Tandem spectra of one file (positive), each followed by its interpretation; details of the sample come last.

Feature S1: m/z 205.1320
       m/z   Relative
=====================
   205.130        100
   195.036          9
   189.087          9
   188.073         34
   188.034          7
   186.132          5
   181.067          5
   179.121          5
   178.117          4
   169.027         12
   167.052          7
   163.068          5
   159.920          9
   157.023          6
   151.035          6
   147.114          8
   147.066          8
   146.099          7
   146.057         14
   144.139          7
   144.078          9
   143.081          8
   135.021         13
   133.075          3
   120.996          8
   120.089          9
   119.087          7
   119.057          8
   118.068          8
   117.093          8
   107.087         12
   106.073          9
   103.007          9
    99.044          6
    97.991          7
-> Tentative composition C10H18N2NaO+. This scan alone may not settle the call. Eluted at 3.0 min.

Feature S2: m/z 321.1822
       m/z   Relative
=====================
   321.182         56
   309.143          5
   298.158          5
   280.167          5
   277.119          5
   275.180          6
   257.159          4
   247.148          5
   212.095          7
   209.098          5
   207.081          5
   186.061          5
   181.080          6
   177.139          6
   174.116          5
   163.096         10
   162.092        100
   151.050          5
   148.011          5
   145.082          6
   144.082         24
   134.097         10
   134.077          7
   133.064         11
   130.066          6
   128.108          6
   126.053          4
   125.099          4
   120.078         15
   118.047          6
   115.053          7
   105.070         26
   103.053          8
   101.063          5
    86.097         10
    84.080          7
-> Likely formula C17H24N2O4 ([M+H]+, ion C17H25N2O4+). Likely class: Carboxylic acids and derivatives. (p = 0.83). Eluted at 2.9 min.
Annotated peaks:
86.097 C5H12N+
105.070 C8H9+
130.066 C9H8N+ (C8H17NO4 lost)
133.064 C9H9O+ (C8H16N2O3 lost)
134.097 C9H12N+ (C8H13NO4 lost)
144.082 C10H10N+ (C7H15NO4 lost)
151.050 C7H7N2O2+ (C10H18O2 lost)
162.092 C10H12NO+ (C7H13NO3 lost)
177.139 C11H17N2+ (C6H8O4 lost)
207.081 C15H11O+ (C2H14N2O3 lost)
209.098 C15H13O+ (C2H12N2O3 lost)
277.119 C14H17N2O4+ (C3H8 lost)
321.182 C17H25N2O4+ precursor

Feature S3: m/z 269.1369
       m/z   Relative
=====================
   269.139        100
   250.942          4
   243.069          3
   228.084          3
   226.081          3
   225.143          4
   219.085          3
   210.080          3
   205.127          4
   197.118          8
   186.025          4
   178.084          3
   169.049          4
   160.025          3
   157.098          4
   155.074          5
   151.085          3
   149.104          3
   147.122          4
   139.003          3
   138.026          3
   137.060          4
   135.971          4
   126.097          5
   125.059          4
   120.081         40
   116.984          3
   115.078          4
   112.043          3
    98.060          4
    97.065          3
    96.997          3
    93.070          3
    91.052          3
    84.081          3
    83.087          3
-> Low-mass fragments fit 120.081 C8H10N+, 98.060 C5H8NO+, 93.070 C7H9+, 84.081 C5H10N+. Often a marker: 120.081 (phenylalanine immonium); isomers are possible. Eluted at 3.0 min.

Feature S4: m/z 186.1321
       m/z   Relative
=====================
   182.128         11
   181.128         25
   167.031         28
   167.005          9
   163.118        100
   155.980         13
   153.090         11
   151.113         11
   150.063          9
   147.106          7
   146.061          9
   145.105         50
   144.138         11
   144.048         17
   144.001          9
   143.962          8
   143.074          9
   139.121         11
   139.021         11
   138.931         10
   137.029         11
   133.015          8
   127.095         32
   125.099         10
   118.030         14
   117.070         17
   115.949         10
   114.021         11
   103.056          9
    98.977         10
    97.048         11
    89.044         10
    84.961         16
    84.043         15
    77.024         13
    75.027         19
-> Not annotated. Eluted at 3.0 min.

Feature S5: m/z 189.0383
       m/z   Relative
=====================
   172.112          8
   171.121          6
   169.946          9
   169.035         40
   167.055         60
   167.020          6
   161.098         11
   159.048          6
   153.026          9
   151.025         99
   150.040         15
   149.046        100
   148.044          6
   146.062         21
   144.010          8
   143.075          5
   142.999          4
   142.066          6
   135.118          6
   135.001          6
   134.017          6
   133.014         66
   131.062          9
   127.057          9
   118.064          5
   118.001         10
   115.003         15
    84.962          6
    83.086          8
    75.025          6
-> Reads as siloxane background ion. (p = 0.95). Eluted at 3.0 min.

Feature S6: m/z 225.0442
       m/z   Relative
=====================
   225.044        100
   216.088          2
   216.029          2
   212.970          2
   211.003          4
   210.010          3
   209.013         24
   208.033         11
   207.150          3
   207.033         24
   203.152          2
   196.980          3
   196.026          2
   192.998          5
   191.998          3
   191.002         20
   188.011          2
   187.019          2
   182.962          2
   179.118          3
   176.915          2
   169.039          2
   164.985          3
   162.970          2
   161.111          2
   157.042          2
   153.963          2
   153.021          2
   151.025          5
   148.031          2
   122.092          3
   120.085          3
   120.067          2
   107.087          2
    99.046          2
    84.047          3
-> Tentative composition C16H5N2+. Possibly formed in the source. Eluted at 2.8 min.

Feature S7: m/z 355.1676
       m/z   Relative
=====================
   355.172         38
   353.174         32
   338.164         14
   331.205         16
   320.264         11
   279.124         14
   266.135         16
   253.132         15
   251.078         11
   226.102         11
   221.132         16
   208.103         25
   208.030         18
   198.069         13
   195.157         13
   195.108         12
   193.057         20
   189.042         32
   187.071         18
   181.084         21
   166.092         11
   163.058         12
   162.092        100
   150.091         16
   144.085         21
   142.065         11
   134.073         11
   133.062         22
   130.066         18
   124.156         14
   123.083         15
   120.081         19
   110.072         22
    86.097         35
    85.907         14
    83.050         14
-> Likely formula C20H22N2O4 ([M+H]+, ion C20H23N2O4+). This scan alone may not settle the call. (p = 0.85). Eluted at 3.0 min.
Ranked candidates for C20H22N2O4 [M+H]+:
CC(=O)NC(Cc1ccccc1)C(=O)NC(Cc1ccccc1)C(=O)O, p=15%
other, p=85%
Annotated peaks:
86.097 C5H12N+
120.081 C8H10N+
130.066 C9H8N+
134.073 C9H10O+•
142.065 C10H8N+
150.091 C9H12NO+
162.092 C10H12NO+ (C10H11NO3 lost)
187.071 C7H11N2O4+ (C13H12 lost)
189.042 C10H7NO3+•
198.069 C13H10O2+•
221.132 C17H17+ (C3H6N2O4 lost)
253.132 C16H17N2O+ (C4H6O3 lost)
338.164 C20H22N2O3+•

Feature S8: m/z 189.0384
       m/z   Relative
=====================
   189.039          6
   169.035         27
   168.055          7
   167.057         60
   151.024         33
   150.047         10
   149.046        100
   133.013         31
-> Reads as siloxane background ion. (p = 0.95). Eluted at 2.9 min.

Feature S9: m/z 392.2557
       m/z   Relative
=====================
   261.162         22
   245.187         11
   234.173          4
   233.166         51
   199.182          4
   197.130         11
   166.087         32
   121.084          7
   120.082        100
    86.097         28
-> Tentatively Phe-Leu-Ile, CCC(C)C(NC(=O)C(CC(C)C)NC(=O)C(N)Cc1ccccc1)C(=O)O or a related isomer (C21H33N3O4, [M+H]+). (p = 0.51). Eluted at 2.8 min.
Annotated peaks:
86.097 C5H12N+
120.082 C8H10N+
166.087 C9H12NO2+
197.130 C10H17N2O2+ (C11H17NO2 lost)
199.182 C11H23N2O+ (C10H11NO3 lost)
233.166 C14H21N2O+ (C7H13NO3 lost)
245.187 C12H25N2O3+ (C9H9NO lost)
261.162 C15H21N2O2+ (C6H13NO2 lost)

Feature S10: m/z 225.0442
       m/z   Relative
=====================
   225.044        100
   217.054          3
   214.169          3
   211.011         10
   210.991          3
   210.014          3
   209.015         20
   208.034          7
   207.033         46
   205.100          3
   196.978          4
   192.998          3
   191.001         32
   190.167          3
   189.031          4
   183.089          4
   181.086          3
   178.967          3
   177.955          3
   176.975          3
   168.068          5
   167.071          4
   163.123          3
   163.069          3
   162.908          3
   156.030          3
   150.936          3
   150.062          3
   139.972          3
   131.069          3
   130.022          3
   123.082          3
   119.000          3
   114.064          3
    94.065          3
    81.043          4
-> Neutral losses: H2O to 207.033. Low-mass fragments fit 94.065 C6H8N+. Eluted at 2.9 min.

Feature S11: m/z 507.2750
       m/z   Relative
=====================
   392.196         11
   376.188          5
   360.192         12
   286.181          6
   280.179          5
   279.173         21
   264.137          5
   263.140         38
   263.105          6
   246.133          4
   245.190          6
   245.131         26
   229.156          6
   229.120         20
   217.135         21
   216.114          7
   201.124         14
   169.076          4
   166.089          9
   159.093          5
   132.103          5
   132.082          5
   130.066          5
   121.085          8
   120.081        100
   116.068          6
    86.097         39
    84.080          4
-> Low-mass fragments fit 132.082 C9H10N+, 130.066 C9H8N+, 120.081 C8H10N+, 86.097 C5H12N+. Often a marker: 120.081 (phenylalanine immonium), 86.097 (leucine or isoleucine immonium); isomers are possible. Eluted at 2.8 min.

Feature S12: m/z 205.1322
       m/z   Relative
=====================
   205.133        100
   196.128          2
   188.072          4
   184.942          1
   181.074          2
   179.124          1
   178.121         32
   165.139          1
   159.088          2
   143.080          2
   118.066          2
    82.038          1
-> Neutral losses: HCN to 178.121. Low-mass fragments fit 118.066 C8H8N+. Eluted at 2.9 min.

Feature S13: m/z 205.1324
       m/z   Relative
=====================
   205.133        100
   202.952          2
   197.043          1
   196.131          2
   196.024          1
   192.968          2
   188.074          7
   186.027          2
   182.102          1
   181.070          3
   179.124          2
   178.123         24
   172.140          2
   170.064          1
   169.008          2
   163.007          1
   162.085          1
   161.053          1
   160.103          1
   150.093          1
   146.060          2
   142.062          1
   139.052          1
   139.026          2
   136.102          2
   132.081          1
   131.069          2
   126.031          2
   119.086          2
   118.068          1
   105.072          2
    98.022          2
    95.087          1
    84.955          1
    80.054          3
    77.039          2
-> Ion formula C10H18N2NaO+; adduct and structure open. This scan alone may not settle the call. Eluted at 3.0 min.

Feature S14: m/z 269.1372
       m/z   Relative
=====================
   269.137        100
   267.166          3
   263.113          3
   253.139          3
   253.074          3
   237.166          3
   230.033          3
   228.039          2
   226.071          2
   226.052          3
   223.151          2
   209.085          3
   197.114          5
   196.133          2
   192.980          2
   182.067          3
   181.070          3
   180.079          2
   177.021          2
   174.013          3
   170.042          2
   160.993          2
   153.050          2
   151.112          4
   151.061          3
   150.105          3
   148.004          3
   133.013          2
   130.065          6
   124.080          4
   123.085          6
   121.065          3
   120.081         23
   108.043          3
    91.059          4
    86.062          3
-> Low-mass fragments fit 151.112 C10H15O+, 130.065 C9H8N+, 121.065 C8H9O+, 120.081 C8H10N+. Often a marker: 130.065 (indole methylene), 120.081 (phenylalanine immonium); isomers are possible. Eluted at 3.0 min.

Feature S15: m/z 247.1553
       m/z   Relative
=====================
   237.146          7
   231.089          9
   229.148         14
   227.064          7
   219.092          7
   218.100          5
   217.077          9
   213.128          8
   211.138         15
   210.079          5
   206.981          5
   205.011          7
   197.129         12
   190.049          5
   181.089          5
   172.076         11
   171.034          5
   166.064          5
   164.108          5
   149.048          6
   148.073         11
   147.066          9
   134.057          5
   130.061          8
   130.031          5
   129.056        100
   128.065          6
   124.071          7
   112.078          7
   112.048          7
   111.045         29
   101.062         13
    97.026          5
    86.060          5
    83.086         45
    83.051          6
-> Tentative composition C12H23O5+. Some main peaks are unassigned, so the spectrum may be mixed. Eluted at 2.9 min.

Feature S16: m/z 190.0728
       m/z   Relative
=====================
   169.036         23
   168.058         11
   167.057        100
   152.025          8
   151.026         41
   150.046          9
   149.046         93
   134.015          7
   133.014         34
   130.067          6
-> Reads as siloxane background ion. (p = 0.95). Eluted at 2.8 min.

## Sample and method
Source: Paraeggerthella hongkongensis
Mass spectrometer: maXis
Preparation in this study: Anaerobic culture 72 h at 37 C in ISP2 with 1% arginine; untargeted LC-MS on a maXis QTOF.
Setting: anaerobic, 37 C
Method: maXis
Time: 72 h
Strain: RC22A
Medium: ISP2 with 1% arginine
Dataset: UCSF E lenta cultures of 30 isolates
Repository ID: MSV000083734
